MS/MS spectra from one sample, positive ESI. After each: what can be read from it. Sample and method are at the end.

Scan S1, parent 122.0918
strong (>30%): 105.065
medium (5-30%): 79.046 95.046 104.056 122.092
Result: Ion C3H12N3O2+, likely [M+H]+ of C3H11N3O2; structure open. A better scan would help confirm this. Confidence 0.73. RT 12.0 min.
Fragment ions: m/z 122.092 C3H12N3O2+ precursor; m/z 105.065 C3H9N2O2+ (loss of NH3)

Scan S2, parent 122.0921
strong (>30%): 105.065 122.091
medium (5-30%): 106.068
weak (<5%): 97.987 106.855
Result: Ion C3H12N3O2+, likely [M+H]+ of C3H11N3O2; structure open. A better scan would help confirm this. Confidence 0.72. RT 12.0 min.
Fragment ions: m/z 122.091 C3H12N3O2+ precursor; m/z 105.065 C3H9N2O2+ (loss of NH3)

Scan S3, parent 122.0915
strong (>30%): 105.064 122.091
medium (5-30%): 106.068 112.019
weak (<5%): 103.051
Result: Tentative composition C3H12N3O2+. A better scan would help confirm this. RT 12.1 min.

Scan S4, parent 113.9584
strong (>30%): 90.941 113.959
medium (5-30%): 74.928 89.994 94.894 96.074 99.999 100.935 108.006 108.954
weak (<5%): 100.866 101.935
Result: Likely inorganic or metal-containing ion. A better scan would help confirm this. Confidence 0.52. RT 12.2 min.

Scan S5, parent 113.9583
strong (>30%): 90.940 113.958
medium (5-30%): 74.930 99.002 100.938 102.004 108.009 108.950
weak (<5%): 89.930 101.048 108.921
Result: Likely inorganic or metal-containing ion. Confidence 0.80. RT 12.2 min.

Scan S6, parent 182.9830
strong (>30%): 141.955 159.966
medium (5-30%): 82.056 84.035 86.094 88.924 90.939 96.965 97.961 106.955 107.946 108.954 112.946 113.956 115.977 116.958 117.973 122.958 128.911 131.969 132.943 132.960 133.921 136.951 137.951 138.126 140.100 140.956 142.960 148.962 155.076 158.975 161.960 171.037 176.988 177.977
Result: Likely inorganic or metal-containing ion. A better scan would help confirm this. Confidence 0.78. RT 12.3 min.

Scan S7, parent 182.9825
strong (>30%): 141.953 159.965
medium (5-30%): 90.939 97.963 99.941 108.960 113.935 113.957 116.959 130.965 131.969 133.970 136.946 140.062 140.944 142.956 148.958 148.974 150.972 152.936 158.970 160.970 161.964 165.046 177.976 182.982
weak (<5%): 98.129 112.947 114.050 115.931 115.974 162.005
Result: Likely inorganic or metal-containing ion. A better scan would help confirm this. Confidence 0.63. RT 12.3 min.

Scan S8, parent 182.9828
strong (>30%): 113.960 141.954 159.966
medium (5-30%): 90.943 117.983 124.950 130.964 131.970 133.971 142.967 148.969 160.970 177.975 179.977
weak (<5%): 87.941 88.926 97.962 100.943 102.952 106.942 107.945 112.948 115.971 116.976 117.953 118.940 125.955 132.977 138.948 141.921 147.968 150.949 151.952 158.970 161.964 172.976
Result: Likely inorganic or metal-containing ion. Confidence 0.80. RT 12.3 min.

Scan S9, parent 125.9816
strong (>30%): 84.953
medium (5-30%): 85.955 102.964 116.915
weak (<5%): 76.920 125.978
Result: Likely inorganic or metal-containing ion. A better scan would help confirm this. Confidence 0.77. RT 12.4 min.

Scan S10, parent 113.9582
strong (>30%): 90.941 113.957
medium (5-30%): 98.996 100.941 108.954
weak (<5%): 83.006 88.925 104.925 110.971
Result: Likely inorganic or metal-containing ion. A better scan would help confirm this. Confidence 0.52. RT 12.4 min.

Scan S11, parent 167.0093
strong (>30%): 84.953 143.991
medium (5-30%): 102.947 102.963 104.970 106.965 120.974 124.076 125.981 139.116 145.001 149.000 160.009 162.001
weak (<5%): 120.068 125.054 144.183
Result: Likely inorganic or metal-containing ion. Confidence 0.80. RT 12.4 min.

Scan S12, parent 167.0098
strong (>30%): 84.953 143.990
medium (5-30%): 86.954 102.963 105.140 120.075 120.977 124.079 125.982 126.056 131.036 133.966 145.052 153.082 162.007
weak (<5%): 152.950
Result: Likely inorganic or metal-containing ion. Confidence 0.80. RT 12.4 min.

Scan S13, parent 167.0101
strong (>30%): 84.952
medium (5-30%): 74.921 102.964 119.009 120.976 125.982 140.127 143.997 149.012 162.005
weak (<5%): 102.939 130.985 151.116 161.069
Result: Likely inorganic or metal-containing ion. Confidence 0.80. RT 12.5 min.

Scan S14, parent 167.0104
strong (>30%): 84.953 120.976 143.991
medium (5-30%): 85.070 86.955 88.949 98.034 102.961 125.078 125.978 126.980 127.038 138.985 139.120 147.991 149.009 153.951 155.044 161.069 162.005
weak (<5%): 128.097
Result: Likely inorganic or metal-containing ion. Confidence 0.80. RT 12.5 min.

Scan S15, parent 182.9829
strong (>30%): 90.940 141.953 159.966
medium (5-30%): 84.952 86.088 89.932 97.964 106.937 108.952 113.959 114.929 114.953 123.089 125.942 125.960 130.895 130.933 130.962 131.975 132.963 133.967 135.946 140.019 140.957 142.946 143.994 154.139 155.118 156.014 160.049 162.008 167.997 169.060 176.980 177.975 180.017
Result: Likely inorganic or metal-containing ion. A better scan would help confirm this. Confidence 0.71. RT 12.5 min.

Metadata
Source given for the study: Homo sapiens
Instrument: maXis
Strain: Staphylococcus epidermidis NIHLM001
Medium: tryptic soy broth
Setting: aerobic
Method: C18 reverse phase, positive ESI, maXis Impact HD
Extract: SPE, 100% methanol elution
Material: culture supernatant
Data set: HMP cultures full set
Accession: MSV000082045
